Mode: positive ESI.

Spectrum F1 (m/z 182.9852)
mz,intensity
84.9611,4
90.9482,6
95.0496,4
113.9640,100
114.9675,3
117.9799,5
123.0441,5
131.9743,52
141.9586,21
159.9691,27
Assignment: Reads as inorganic or metal-containing ion. tR 3.5 min.

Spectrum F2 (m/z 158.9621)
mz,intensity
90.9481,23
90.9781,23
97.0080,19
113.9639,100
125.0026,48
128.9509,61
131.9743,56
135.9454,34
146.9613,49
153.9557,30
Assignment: Reads as inorganic or metal-containing ion. tR 3.5 min.

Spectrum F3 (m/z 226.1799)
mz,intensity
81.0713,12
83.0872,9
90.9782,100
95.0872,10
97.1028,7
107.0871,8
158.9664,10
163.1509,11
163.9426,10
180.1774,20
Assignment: Composition C13H24NO2+; not identified further. A better scan would help confirm this. Much of the strong signal is not assigned to this ion. tR 3.8 min.

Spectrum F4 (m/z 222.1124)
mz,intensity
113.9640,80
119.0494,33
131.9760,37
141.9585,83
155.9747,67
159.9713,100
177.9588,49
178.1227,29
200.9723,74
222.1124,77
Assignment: Composition C12H16NO3+; not identified further. A better scan would help confirm this. Much of the strong signal is not assigned to this ion. tR 3.7 min.

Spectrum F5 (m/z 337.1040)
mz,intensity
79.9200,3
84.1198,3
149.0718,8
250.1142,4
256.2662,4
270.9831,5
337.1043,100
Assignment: Ion formula probably C18H18NaO5+. Another ion of the same compound would help confirm this. tR 3.5 min.

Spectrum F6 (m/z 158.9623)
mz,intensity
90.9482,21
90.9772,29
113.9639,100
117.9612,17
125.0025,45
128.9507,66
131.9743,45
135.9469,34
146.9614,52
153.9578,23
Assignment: Reads as inorganic or metal-containing ion. tR 3.8 min.

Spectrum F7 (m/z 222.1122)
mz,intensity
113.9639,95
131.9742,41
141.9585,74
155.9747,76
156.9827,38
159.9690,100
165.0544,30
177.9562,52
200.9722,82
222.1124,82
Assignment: Ion formula probably C12H16NO3+. Another ion of the same compound would help confirm this. Much of the strong signal is not assigned to this ion. tR 3.5 min.

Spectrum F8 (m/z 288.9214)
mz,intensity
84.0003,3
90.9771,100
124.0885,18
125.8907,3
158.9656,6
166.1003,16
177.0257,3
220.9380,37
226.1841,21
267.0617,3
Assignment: Reads as inorganic or metal-containing ion. tR 3.8 min.

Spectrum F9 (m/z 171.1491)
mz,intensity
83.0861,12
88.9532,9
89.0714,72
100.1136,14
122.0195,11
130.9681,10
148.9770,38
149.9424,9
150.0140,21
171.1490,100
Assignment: C9H19N2O+; most likely C9H18N2O as [M+H]+. No structure assigned. tR 3.8 min.

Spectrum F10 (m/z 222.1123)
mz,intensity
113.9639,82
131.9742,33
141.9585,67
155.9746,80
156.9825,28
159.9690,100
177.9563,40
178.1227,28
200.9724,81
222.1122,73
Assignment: Ion formula probably C12H16NO3+. Another ion of the same compound would help confirm this. Much of the strong signal is not assigned to this ion. tR 3.6 min.

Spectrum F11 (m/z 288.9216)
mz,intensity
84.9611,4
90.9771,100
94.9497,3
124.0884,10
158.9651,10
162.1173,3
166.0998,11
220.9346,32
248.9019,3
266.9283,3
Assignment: Reads as inorganic or metal-containing ion. tR 3.6 min.

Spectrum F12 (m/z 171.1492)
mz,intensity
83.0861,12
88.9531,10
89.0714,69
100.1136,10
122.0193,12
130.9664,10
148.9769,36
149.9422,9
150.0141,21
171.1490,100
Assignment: C9H19N2O+; most likely C9H18N2O as [M+H]+. No structure assigned. tR 3.6 min.

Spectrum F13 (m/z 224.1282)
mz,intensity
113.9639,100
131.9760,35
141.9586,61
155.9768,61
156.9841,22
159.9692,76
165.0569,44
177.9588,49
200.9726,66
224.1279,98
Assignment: Ion formula probably C12H18NO3+. The call may need more than this one scan. Much of the strong signal is not assigned to this ion. tR 3.7 min.

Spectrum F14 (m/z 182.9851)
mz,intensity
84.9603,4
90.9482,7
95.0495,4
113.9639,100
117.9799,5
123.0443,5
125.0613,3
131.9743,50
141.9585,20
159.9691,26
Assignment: Reads as inorganic or metal-containing ion. tR 3.7 min.

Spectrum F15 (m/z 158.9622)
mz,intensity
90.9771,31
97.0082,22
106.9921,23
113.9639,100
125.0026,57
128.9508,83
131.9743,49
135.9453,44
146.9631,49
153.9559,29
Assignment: Reads as inorganic or metal-containing ion. tR 3.7 min.

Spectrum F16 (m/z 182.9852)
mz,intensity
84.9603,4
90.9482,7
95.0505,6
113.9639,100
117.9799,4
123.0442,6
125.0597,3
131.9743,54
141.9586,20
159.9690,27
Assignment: Reads as inorganic or metal-containing ion. tR 3.6 min.

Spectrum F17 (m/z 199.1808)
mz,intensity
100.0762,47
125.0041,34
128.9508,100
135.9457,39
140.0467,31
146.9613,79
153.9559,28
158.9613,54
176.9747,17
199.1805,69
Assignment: Ion formula probably C11H23N2O+. The call may need more than this one scan. Much of the strong signal is not assigned to this ion. tR 3.7 min.

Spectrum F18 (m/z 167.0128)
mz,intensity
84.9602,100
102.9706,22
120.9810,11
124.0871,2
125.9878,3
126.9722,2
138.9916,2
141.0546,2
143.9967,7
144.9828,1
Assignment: Reads as inorganic or metal-containing ion. tR 3.7 min.

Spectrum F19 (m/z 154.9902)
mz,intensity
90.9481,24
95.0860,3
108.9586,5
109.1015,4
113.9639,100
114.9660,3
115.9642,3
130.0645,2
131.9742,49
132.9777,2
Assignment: Reads as inorganic or metal-containing ion. tR 3.8 min.

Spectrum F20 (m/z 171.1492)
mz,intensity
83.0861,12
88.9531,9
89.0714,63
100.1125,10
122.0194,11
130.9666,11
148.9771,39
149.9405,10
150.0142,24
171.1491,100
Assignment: C9H19N2O+; most likely C9H18N2O as [M+H]+. No structure assigned. tR 3.5 min.

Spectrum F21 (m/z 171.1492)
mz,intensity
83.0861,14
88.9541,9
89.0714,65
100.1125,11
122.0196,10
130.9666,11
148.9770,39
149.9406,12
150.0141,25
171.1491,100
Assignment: C9H19N2O+; most likely C9H18N2O as [M+H]+. No structure assigned. tR 3.5 min.

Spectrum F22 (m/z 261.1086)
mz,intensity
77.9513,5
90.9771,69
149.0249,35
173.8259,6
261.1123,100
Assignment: Reads as inorganic or metal-containing ion. A better scan would help confirm this. tR 3.6 min.

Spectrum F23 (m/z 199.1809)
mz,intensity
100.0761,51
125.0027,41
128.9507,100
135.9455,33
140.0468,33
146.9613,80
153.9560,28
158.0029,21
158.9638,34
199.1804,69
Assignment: Ion formula probably C11H23N2O+. The call may need more than this one scan. Much of the strong signal is not assigned to this ion. tR 3.5 min.

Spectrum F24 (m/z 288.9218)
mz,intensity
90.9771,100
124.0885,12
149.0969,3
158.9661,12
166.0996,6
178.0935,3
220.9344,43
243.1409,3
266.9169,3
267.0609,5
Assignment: Reads as inorganic or metal-containing ion. tR 3.5 min.

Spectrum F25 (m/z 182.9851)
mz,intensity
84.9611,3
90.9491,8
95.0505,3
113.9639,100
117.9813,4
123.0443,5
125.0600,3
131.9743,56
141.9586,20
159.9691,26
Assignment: Reads as inorganic or metal-containing ion. tR 3.8 min.

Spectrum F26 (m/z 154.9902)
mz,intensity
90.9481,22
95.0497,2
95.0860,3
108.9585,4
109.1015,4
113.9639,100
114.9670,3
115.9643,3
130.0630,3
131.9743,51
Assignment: Reads as inorganic or metal-containing ion. tR 3.7 min.

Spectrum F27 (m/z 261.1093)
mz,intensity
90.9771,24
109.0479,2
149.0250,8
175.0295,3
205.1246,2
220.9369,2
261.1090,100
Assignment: Reads as inorganic or metal-containing ion. tR 3.7 min.

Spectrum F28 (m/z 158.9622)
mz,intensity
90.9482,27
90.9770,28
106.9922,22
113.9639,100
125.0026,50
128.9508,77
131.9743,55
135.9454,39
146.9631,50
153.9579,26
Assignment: Reads as inorganic or metal-containing ion. tR 3.6 min.

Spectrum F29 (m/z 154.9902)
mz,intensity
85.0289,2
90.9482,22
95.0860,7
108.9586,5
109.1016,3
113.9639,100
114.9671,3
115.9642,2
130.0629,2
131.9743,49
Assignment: Likely iron adduct ion: FeC4H7N2O+. tR 3.5 min.

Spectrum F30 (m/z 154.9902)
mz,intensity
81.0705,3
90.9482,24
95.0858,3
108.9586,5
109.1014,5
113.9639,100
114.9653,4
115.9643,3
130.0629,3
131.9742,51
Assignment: Reads as inorganic or metal-containing ion. tR 3.6 min.

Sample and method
Source given for the study: drinking fountain
Acquired on: Q Exactive
Preparation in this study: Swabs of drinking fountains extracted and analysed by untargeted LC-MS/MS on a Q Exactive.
Setting: public drinking fountain
Material: drinking fountain swab
Study: Wide MS Course Human Habitat Group 5
MassIVE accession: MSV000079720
